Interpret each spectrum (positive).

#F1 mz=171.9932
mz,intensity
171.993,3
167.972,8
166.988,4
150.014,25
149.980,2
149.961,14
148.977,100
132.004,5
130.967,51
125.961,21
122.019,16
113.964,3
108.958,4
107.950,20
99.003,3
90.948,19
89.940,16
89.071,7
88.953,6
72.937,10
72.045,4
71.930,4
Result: Reads as inorganic or metal-containing ion. Observed at 584 s.

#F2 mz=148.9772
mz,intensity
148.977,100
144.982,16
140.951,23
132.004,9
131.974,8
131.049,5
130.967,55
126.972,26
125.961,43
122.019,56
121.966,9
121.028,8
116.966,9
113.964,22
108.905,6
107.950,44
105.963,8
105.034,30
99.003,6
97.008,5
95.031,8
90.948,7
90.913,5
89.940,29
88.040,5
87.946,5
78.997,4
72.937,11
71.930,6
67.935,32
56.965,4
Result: Reads as inorganic or metal-containing ion. Observed at 585 s.

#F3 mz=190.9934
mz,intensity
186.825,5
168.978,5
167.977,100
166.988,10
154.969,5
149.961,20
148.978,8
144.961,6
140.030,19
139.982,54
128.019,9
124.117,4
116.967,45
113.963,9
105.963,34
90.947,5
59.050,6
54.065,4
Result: Reads as inorganic or metal-containing ion. Observed at 583 s.

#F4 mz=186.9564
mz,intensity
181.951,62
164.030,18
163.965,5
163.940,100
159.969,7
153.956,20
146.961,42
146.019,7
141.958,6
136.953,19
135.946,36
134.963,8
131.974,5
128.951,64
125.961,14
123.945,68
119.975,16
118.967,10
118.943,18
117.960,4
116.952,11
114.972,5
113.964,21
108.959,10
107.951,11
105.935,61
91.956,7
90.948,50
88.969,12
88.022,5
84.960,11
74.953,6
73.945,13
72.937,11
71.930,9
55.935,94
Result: Reads as inorganic or metal-containing ion. Observed at 580 s.

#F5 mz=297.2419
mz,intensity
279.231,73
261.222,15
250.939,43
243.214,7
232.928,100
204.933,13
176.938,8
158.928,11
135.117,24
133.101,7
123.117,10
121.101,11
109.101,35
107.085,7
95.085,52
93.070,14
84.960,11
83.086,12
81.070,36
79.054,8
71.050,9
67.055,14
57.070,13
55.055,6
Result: Ion formula C18H33O3+; adduct and structure open. Observed at 579 s.
Peak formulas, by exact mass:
  55.055: C4H7+
  57.070: C4H9+
  67.055: C5H7+
  71.050: C4H7O+
  79.054: C6H7+
  81.070: C6H9+
  83.086: C6H11+
  93.070: C7H9+
  95.085: C7H11+
  107.085: C8H11+ (loss of C10H22O3)
  109.101: C8H13+ (loss of C10H20O3)
  121.101: C9H13+ (loss of C9H20O3)
  123.117: C9H15+ (loss of C9H18O3)
  133.101: C10H13+ (loss of C8H20O3)
  135.117: C10H15+ (loss of C8H18O3)
  261.222: C18H29O+ (loss of 2 H2O)
  279.231: C18H31O2+ (loss of H2O)

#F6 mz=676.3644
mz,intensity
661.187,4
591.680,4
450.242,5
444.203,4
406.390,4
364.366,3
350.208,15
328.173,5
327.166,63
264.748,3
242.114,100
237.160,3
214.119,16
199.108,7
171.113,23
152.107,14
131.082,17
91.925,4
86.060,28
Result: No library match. No confident formula. Observed at 571 s.

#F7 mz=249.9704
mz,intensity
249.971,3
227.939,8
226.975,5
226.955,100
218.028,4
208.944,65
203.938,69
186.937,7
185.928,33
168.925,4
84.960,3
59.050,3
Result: Reads as inorganic or metal-containing ion. Observed at 584 s.

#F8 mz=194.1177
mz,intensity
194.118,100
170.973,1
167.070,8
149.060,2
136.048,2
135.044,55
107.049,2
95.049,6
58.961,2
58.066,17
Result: Tentatively (4-carboxyphenyl)methyl-trimethylazanium, C[N+](C)(C)Cc1ccc(C(=O)O)cc1 (C11H16NO2, [M]+). Observed at 568 s.
Possible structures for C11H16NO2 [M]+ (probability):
  56% (4-carboxyphenyl)methyl-trimethylazanium, C[N+](C)(C)Cc1ccc(C(=O)O)cc1
  6% (3-carboxyphenyl)methyl-trimethylazanium, C[N+](C)(C)Cc1cccc(C(=O)O)c1
  38% not listed
Peak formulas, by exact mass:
  58.066: C3H8N+ (loss of C8H8O2)
  95.049: C6H7O+ (loss of C5H9NO)
  107.049: C7H7O+ (loss of C4H9NO)
  135.044: C8H7O2+ (loss of C3H9N)
  194.118: C11H16NO2+ (precursor)

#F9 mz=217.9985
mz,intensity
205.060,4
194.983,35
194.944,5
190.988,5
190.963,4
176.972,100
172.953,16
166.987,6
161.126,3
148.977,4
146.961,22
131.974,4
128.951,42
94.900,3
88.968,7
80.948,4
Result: Reads as inorganic or metal-containing ion. Observed at 576 s.

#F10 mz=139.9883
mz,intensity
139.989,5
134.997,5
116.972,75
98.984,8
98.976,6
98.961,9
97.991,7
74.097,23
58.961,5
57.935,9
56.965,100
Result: Reads as inorganic or metal-containing ion. Observed at 580 s.

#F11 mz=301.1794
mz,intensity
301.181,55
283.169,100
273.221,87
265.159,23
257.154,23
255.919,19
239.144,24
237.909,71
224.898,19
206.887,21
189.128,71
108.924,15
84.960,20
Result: Ion C19H25O3+, likely [M+H]+ of C19H24O3; structure open. Observed at 575 s.

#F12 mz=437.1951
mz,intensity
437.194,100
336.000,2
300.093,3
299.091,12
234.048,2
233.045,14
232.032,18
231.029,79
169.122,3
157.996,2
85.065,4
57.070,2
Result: Tentative composition C24H30NaO6+. A better scan would help confirm this. Observed at 578 s.
Possible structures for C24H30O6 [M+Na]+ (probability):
  11% Eplerenone, COC(=O)C1CC2=CC(=O)CCC2(C)C23OC2CC2(C)C(CCC24CCC(=O)O4)C13
  89% not listed
Peak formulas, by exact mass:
  85.065: C5H9O+
  169.122: C10H17O2+
  231.029: C12H7O5+
  233.045: C12H9O5+
  299.091: C17H15O5+ (loss of C7H15NaO)
  437.194: C24H30NaO6+ (precursor)

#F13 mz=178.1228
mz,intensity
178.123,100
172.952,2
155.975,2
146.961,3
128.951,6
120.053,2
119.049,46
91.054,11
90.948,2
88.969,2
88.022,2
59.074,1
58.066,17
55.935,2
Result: Likely trimethyl(phenacyl)azanium, C[N+](C)(C)CC(=O)c1ccccc1 (C11H16NO, [M]+). A better scan would help confirm this. Observed at 571 s.
Possible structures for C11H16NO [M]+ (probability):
  72% trimethyl(phenacyl)azanium, C[N+](C)(C)CC(=O)c1ccccc1
  28% not listed
Peak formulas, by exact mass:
  58.066: C3H8N+ dimethyliminium
  91.054: C7H7+ (loss of C4H9NO)
  119.049: C8H7O+ from *CC(=O)c1ccccc1
  178.123: C11H16NO+ (precursor)

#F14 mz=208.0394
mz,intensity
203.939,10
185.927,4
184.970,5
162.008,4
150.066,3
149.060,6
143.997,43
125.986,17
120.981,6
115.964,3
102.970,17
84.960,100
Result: Reads as calcium adduct ion (CaC7H10N3O2+). Observed at 582 s.

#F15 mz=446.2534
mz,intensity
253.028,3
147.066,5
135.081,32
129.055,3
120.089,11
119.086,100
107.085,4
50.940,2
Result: Ion C25H36NO6+, likely [M+NH4]+ of C25H32O6; structure open. Observed at 568 s.
Possible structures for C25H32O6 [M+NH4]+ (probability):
  13% Cc1ccc(C2OC(C(O)CO)C3OC(c4ccc(C)c(C)c4)OC(C)C3O2)cc1C
  9% Cc1ccc(C2OC3COC(c4ccc(C(C)C)cc4)OC3C(C(O)CO)O2)cc1C
  5% Cc1ccc(C2OCC3OC(c4ccc(C(C)C)cc4)OC(C(O)CO)C3O2)cc1C
  73% not listed
Peak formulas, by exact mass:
  119.086: C9H11+
  135.081: C9H11O+
  147.066: C6H11O4+

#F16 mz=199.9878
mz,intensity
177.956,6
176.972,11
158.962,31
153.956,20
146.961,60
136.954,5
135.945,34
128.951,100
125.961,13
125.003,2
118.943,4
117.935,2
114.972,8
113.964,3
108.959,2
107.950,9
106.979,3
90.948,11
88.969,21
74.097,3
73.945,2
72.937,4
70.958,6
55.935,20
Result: Reads as inorganic or metal-containing ion. Observed at 582 s.

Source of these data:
Acquired on: Q-Exactive plus
Study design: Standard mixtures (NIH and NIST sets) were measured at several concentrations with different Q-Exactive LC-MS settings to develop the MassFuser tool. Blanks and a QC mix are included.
Method: MS1 resolution 17K, TOP8
Material: NIH standard mixture
Dose: concentration level 3
Run type: standard
Data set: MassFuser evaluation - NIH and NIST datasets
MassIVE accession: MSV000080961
